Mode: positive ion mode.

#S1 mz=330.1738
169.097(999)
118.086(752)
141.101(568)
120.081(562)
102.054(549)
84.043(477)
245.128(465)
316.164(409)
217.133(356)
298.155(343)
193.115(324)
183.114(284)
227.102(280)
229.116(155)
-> Small ions: 118.086 C5H12NO2+, 102.054 C4H8NO2+. Retention 2.6 min.

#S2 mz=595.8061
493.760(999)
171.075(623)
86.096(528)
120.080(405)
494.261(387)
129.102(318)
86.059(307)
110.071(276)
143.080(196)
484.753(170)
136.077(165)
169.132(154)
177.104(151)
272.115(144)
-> Small ions: 86.096 C5H12N+, 86.059 C4H8NO+. Possible markers: 86.096 (leucine or isoleucine immonium). Retention 2.4 min.

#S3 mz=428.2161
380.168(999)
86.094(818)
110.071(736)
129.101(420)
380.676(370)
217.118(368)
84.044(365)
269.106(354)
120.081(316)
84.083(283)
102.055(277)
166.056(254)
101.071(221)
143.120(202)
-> Small ions: 102.055 C4H8NO2+, 101.071 C4H9N2O+, 84.044 C4H6NO+. Possible markers: 84.044 (glutamate or glutamine fragment). Retention 2.3 min.

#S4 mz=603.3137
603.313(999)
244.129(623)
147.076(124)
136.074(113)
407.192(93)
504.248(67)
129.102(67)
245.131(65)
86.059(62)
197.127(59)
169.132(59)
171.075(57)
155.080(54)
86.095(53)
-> [M+H]+ of C29H42N6O8; probably CC(C)C(N)C(=O)N1CCCC1C(=O)NC(Cc1ccc(O)cc1)C(=O)N1CCCC1C(=O)NC(CCC(N)=O)C(=O)O or a near isomer. Retention 2.3 min.
Chance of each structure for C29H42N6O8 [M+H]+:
- CC(C)C(N)C(=O)N1CCCC1C(=O)NC(Cc1ccc(O)cc1)C(=O)N1CCCC1C(=O)NC(CCC(N)=O)C(=O)O: 74%
- none of these: 26%

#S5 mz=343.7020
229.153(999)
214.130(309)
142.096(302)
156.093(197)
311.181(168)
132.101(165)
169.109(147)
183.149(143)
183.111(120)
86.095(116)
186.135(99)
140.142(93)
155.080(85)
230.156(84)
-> Small ions: 140.142 C9H18N+, 86.095 C5H12N+. Retention 2.6 min.

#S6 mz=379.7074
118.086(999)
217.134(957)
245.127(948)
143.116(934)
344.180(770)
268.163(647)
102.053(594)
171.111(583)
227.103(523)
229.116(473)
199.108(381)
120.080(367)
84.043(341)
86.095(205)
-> Small ions: 118.086 C5H12NO2+, 86.095 C5H12N+. Possible markers: 86.095 (leucine or isoleucine immonium). Retention 2.7 min.

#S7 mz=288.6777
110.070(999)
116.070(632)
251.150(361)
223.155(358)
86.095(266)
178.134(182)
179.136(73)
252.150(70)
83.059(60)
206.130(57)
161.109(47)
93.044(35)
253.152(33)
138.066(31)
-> Small ions: 86.095 C5H12N+. Possible markers: 86.095 (leucine or isoleucine immonium). Retention 2.5 min.

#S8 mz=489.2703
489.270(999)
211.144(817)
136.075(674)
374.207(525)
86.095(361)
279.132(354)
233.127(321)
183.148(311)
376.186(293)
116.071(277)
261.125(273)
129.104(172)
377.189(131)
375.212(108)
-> [M+H]+ of C25H36N4O6; a weak lead is CC(C)CC(N)C(=O)N1CCCC1C(=O)NC(Cc1ccc(O)cc1)C(=O)N1CCCC1C(=O)O or something close to it. Retention 2.5 min.
Chance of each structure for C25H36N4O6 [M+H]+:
- CC(C)CC(N)C(=O)N1CCCC1C(=O)NC(Cc1ccc(O)cc1)C(=O)N1CCCC1C(=O)O: 34%
- CCC(C)C(N)C(=O)N1CCCC1C(=O)NC(Cc1ccc(O)cc1)C(=O)N1CCCC1C(=O)O (in silico): 6%
- none of these: 60%

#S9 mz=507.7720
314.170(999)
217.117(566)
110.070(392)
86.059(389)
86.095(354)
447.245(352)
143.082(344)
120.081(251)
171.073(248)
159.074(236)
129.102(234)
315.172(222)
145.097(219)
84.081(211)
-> Small ions: 86.059 C4H8NO+, 84.081 C5H10N+. Possible markers: 84.081 (lysine or pipecolate immonium). Retention 2.3 min.

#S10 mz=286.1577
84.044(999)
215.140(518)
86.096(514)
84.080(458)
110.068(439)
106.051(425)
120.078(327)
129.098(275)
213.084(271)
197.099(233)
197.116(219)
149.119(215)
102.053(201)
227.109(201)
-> Small ions: 102.053 C4H8NO2+, 86.096 C5H12N+, 84.080 C5H10N+, 84.044 C4H6NO+. Possible markers: 86.096 (leucine or isoleucine immonium), 84.080 (lysine or pipecolate immonium), 84.044 (glutamate or glutamine fragment). Retention 2.2 min.

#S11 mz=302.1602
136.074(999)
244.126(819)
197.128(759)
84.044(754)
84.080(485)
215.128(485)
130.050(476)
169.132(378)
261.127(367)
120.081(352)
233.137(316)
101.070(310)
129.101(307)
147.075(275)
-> Small ions: 130.050 C5H8NO3+, 101.070 C4H9N2O+, 84.080 C5H10N+, 84.044 C4H6NO+. Possible markers: 84.080 (lysine or pipecolate immonium), 84.044 (glutamate or glutamine fragment). Retention 2.3 min.

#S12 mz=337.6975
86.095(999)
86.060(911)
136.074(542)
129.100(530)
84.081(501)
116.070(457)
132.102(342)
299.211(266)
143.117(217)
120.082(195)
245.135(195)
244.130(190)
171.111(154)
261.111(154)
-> Small ions: 116.070 C5H10NO2+, 86.095 C5H12N+, 86.060 C4H8NO+, 84.081 C5H10N+. Possible markers: 86.095 (leucine or isoleucine immonium), 84.081 (lysine or pipecolate immonium). Retention 2.3 min.

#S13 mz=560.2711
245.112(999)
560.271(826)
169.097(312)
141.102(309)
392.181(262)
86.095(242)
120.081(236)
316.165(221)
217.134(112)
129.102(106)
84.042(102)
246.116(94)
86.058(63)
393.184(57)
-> [M+H]+ of C27H37N5O8; probably CC(N)C(=O)N1CCCC1C(=O)NC(Cc1ccccc1)C(=O)N1CCCC1C(=O)NC(CCC(=O)O)C(=O)O or a near isomer. Retention 2.4 min.
Chance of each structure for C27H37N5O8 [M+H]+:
- CC(N)C(=O)N1CCCC1C(=O)NC(Cc1ccccc1)C(=O)N1CCCC1C(=O)NC(CCC(=O)O)C(=O)O: 73%
- none of these: 27%

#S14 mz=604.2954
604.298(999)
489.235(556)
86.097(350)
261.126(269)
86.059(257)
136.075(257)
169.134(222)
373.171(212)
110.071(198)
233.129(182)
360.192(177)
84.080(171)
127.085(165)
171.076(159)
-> [M+H]+ of C29H41N5O9; a weak lead is beta-casochemotide-1, CC(C)C(NC(=O)C1CCCN1C(=O)C(N)Cc1ccc(O)cc1)C(=O)NC(CCC(=O)O)C(=O)N1CCCC1C(=O)O or something close to it. Likely class: Polypeptides. Retention 2.4 min.
Chance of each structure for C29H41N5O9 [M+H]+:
- beta-casochemotide-1, CC(C)C(NC(=O)C1CCCN1C(=O)C(N)Cc1ccc(O)cc1)C(=O)NC(CCC(=O)O)C(=O)N1CCCC1C(=O)O: 52%
- none of these: 48%

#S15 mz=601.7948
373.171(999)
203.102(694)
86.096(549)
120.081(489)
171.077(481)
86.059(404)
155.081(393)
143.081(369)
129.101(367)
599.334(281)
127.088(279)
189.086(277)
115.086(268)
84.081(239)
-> Small ions: 115.086 C5H11N2O+, 86.096 C5H12N+, 86.059 C4H8NO+, 84.081 C5H10N+. Possible markers: 86.096 (leucine or isoleucine immonium), 84.081 (lysine or pipecolate immonium). Retention 2.4 min.

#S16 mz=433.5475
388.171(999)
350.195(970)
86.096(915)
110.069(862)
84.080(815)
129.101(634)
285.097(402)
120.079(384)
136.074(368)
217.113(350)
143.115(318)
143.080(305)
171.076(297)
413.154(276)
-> Small ions: 86.096 C5H12N+, 84.080 C5H10N+. Possible markers: 86.096 (leucine or isoleucine immonium), 84.080 (lysine or pipecolate immonium). Retention 2.3 min.

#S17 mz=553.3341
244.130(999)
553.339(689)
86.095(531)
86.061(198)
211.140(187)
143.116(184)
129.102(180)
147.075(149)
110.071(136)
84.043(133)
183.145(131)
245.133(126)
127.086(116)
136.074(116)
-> Small ions: 86.095 C5H12N+, 86.061 C4H8NO+. Possible markers: 86.095 (leucine or isoleucine immonium). Retention 2.4 min.

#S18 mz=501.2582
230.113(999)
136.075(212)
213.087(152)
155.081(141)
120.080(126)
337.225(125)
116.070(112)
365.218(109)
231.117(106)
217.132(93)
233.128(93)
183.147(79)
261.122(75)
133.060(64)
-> Ranked ion formulas (unconfirmed): C27H37N2O7+ (score 0.10, explains 94%). Small ions: 116.070 C5H10NO2+. Retention 2.7 min.

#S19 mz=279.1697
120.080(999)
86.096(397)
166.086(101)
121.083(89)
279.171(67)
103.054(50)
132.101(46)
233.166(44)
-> [M+H]+ of C15H22N2O3; a weak lead is H-Phe-Leu-OH, CC(C)CC(NC(=O)C(N)Cc1ccccc1)C(=O)O or something close to it. Likely class: Carboxylic acids and derivatives. Retention 2.4 min.

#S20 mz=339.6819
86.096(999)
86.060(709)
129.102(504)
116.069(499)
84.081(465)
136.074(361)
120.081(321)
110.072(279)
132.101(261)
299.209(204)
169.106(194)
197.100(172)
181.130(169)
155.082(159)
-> Small ions: 116.069 C5H10NO2+, 86.096 C5H12N+, 86.060 C4H8NO+, 84.081 C5H10N+. Possible markers: 86.096 (leucine or isoleucine immonium), 84.081 (lysine or pipecolate immonium). Retention 2.3 min.

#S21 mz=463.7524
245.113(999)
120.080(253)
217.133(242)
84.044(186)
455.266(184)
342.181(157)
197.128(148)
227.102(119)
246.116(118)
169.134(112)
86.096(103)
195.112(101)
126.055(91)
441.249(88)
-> Small ions: 86.096 C5H12N+. Retention 2.7 min.

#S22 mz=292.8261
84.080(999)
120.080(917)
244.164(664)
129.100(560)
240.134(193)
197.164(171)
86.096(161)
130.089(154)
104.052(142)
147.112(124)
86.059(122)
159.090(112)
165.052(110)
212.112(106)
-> Small ions: 86.096 C5H12N+, 86.059 C4H8NO+, 84.080 C5H10N+. Possible markers: 86.096 (leucine or isoleucine immonium), 84.080 (lysine or pipecolate immonium). Retention 2.3 min.

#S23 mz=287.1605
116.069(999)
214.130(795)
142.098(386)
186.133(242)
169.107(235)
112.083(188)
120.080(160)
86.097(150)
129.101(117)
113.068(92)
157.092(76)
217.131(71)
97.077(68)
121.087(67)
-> Small ions: 97.077 C5H9N2+, 86.097 C5H12N+. Possible markers: 86.097 (leucine or isoleucine immonium). Retention 2.3 min.

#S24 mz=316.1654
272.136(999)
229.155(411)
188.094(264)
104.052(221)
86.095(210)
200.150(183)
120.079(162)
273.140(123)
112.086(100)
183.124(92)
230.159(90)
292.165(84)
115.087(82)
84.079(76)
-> Tentative composition C17H22N3O3+. Another ion of the same compound would help confirm this. Retention 2.3 min.

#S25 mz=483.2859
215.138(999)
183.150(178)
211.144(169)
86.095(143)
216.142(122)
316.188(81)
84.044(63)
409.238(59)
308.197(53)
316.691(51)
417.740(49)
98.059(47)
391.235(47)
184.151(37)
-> Ranked ion formulas (unconfirmed): C28H39N2O5+ (score 0.21, explains 80%). Small ions: 86.095 C5H12N+. Retention 2.6 min.

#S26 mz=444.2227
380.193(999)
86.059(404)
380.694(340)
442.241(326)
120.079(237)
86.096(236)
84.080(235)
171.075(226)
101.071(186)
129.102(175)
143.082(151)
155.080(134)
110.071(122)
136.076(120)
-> Small ions: 101.071 C4H9N2O+, 86.096 C5H12N+, 86.059 C4H8NO+, 84.080 C5H10N+. Possible markers: 86.096 (leucine or isoleucine immonium), 84.080 (lysine or pipecolate immonium). Retention 2.2 min.

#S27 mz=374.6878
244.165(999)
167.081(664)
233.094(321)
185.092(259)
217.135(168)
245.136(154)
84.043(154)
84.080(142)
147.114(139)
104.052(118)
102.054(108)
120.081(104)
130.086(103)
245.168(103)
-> Small ions: 102.054 C4H8NO2+, 84.080 C5H10N+. Retention 2.4 min.

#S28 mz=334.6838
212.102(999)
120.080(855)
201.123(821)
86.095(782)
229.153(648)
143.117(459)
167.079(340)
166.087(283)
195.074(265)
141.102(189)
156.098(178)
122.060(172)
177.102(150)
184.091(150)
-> Small ions: 86.095 C5H12N+. Possible markers: 86.095 (leucine or isoleucine immonium). Retention 2.6 min.

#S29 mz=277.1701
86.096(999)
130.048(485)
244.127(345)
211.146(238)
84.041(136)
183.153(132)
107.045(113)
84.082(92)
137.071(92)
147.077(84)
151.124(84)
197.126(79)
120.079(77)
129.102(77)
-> Small ions: 86.096 C5H12N+. Possible markers: 86.096 (leucine or isoleucine immonium). Retention 2.4 min.

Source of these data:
Source given for the study: Homo sapiens
MS platform: maXis
Material: culture supernatant
Strain: Lactobacillus crispatus EX533959VC06
Method: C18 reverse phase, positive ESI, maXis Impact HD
Setting: aerobic
Extract: SPE, 100% methanol elution
Medium: reinforced clostridial medium
Study: HMP cultures full set
Tags: bacteria, cultures, gut
